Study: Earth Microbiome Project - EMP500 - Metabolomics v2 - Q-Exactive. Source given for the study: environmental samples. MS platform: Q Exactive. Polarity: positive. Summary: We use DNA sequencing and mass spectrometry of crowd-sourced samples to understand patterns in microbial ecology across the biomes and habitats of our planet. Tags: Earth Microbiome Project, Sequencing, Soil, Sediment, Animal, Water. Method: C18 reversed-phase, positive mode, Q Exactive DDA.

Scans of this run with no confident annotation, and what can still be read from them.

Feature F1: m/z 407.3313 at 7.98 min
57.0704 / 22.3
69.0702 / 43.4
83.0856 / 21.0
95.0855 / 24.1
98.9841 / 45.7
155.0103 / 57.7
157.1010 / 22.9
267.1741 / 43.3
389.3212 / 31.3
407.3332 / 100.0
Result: Mass differences fit H2O to 389.3212. Fragments with one fitting formula: 157.1010 C12H13+, 95.0855 C7H11+, 83.0856 C6H11+, 69.0702 C5H9+. No formula scored well. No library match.

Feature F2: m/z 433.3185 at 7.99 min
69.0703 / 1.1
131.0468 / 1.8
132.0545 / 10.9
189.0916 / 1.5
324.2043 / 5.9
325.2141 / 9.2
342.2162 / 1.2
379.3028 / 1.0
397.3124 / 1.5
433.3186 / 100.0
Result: Fragments with one fitting formula: 69.0703 C5H9+. No formula scored well. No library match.

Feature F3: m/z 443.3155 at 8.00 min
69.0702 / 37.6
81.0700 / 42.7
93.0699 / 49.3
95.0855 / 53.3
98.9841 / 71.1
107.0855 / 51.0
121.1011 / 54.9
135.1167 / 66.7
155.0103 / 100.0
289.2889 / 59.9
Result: Likely formula C28H42O4 ([M+H]+, ion C28H43O4+). A better scan would help confirm this. Confidence 0.85.
Peak formulas, by exact mass: 69.0702 = C5H9+; 81.0700 = C6H9+; 93.0699 = C7H9+; 95.0855 = C7H11+; 107.0855 = C8H11+; 135.1167 = C10H15+; 289.2889 = C21H37+

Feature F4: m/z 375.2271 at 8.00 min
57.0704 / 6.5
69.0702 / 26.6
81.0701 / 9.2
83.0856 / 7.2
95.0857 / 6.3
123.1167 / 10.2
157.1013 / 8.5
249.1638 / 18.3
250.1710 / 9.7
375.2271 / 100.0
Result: Fragments with one fitting formula: 157.1013 C12H13+, 123.1167 C9H15+, 95.0857 C7H11+, 83.0856 C6H11+, 81.0701 C6H9+, 69.0702 C5H9+. Candidate ion formulas, none certain: C21H31N2O4+ (score 0.44, explains 88%). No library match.

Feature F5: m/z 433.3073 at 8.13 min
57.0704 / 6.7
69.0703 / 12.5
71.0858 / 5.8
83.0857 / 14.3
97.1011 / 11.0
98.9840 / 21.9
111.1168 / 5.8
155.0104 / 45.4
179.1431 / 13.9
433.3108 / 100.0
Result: Fragments with one fitting formula: 111.1168 C8H15+, 97.1011 C7H13+, 83.0857 C6H11+, 71.0858 C5H11+, 69.0703 C5H9+. Candidate ion formulas, none certain: C23H46O5P+ (score 0.21, explains 79%). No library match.

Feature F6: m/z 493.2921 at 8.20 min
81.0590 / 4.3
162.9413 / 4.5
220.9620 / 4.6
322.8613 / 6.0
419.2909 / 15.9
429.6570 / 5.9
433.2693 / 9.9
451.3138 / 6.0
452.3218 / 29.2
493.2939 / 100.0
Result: Ion formula C29H42NaO5+; adduct and structure open. This ion alone may not settle the call.

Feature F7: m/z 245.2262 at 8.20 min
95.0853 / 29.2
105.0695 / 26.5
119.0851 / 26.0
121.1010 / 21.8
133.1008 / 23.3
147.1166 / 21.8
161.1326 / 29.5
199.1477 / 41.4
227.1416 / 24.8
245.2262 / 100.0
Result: Ion formula C18H29+; adduct and structure open. Confidence 1.00.
Structure candidates for C18H30O [M+H-H2O]+, most likely first: octadeca-7,9,12,15-tetraen-6-ol, CCC=CCC=CCC=CC=CC(O)CCCCC (0.25); octadeca-3,6,10,12-tetraen-9-ol, CCC=CCC=CCC(O)C=CC=CCCCCC (0.06); octadeca-4,6,9,12-tetraen-3-ol, CCCCCC=CCC=CCC=CC=CC(O)CC (0.04); something else (0.65)
Peak formulas, by exact mass: 95.0853 = C7H11+; 105.0695 = C8H9+; 119.0851 = C9H11+; 133.1008 = C10H13+; 147.1166 = C11H15+ loss of C7H14; 161.1326 = C12H17+ loss of C6H12; 245.2262 = C18H29+ precursor

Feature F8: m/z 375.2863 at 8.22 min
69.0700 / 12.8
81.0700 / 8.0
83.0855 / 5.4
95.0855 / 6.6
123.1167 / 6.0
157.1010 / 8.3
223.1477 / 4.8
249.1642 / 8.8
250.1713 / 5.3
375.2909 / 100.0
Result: Fragments with one fitting formula: 157.1010 C12H13+, 123.1167 C9H15+, 95.0855 C7H11+, 83.0855 C6H11+, 81.0700 C6H9+, 69.0700 C5H9+. No formula scored well. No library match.

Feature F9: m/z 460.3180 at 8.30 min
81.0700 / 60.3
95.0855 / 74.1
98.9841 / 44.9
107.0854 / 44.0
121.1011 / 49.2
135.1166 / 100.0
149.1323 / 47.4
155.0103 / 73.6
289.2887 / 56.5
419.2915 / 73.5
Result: Tentative composition C29H43NNaO2+. This ion alone may not settle the call. Confidence 0.84.
Peak formulas, by exact mass: 81.0700 = C6H9+; 95.0855 = C7H11+; 107.0854 = C8H11+; 135.1166 = C10H15+; 149.1323 = C11H17+; 289.2887 = C21H37+; 419.2915 = C27H40NaO2+ loss of C2H3N

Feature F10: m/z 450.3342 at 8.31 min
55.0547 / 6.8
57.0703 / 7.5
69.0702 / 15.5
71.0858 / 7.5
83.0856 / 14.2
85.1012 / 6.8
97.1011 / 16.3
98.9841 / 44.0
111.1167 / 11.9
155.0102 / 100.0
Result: Tentative composition C23H49NO5P+. Confidence 0.65.
Peak formulas, by exact mass: 55.0547 = C4H7+; 57.0703 = C4H9+; 69.0702 = C5H9+; 71.0858 = C5H11+; 83.0856 = C6H11+; 85.1012 = C6H13+; 97.1011 = C7H13+; 98.9841 = H4O4P+; 111.1167 = C8H15+; 155.0102 = C3H8O5P+

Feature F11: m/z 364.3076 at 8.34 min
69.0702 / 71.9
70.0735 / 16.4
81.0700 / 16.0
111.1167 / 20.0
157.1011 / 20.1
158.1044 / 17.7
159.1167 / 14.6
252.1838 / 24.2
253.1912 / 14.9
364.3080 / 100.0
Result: Tentative composition C27H39+. What was isolated is the M+1 isotope of that ion. Confidence 0.79.

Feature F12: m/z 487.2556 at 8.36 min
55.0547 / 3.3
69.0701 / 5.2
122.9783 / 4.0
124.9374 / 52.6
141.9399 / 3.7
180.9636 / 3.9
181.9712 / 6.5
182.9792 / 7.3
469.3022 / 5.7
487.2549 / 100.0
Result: Fragments with one fitting formula: 69.0701 C5H9+. No formula scored well. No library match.

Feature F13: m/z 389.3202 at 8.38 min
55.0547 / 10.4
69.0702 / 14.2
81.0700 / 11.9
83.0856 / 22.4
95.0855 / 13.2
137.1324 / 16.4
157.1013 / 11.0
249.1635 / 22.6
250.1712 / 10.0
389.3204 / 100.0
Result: Tentative composition C29H41+. Confidence 0.78.
Peak formulas, by exact mass: 55.0547 = C4H7+; 69.0702 = C5H9+; 81.0700 = C6H9+; 83.0856 = C6H11+; 95.0855 = C7H11+; 137.1324 = C10H17+; 157.1013 = C12H13+; 249.1635 = C19H21+; 250.1712 = C19H22+•; 389.3204 = C29H41+ precursor

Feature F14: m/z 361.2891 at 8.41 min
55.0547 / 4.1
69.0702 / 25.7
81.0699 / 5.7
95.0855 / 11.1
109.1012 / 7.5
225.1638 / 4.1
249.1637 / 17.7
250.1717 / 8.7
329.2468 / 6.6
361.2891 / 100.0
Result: Tentative composition C27H37+. Confidence 0.78.
Peak formulas, by exact mass: 55.0547 = C4H7+; 69.0702 = C5H9+; 81.0699 = C6H9+; 95.0855 = C7H11+; 109.1012 = C8H13+; 225.1638 = C17H21+; 249.1637 = C19H21+; 250.1717 = C19H22+•; 361.2891 = C27H37+ precursor

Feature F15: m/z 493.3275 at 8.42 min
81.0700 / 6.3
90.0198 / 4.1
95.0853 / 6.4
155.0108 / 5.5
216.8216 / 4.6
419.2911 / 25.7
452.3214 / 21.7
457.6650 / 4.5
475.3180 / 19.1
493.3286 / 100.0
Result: Tentative composition C30H46NaO4+. A better scan would help confirm this. Confidence 0.89.
Peak formulas, by exact mass: 81.0700 = C6H9+; 95.0853 = C7H11+; 419.2911 = C27H40NaO2+ loss of C3H6O2; 475.3180 = C30H44NaO3+ loss of H2O; 493.3286 = C30H46NaO4+ precursor
